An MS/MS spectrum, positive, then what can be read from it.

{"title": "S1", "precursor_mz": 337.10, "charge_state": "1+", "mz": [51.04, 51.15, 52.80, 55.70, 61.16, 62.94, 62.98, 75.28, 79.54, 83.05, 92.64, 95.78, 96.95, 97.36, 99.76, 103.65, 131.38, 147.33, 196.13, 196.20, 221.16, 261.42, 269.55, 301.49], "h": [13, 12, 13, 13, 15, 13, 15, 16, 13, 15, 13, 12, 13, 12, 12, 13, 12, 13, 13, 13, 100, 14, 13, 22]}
Tentative composition C18H18NaO5+. This ion alone may not settle the call. RT 228 s. Energy setting: 30.

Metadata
Instrument: Thermo Q Exactive HF-X Orbitrap
Preparation in this study: Plasma fractionated by FPLC (Superose 6); lipids extracted with MTBE/methanol/water with SPLASH internal standard; reversed-phase C30 LC-MS, Q Exactive HF-X, polarity switching, 200-1400 m/z.
Method: reversed phase C30, polarity switching
Run type: pooled QC
This injection: sample source: Plasma VLDL Fraction; material: Blood (plasma); chromatography: Reversed phase; Thermo Accucore C30 (150 x 2.1 mm, 2.6 µm)
Dataset: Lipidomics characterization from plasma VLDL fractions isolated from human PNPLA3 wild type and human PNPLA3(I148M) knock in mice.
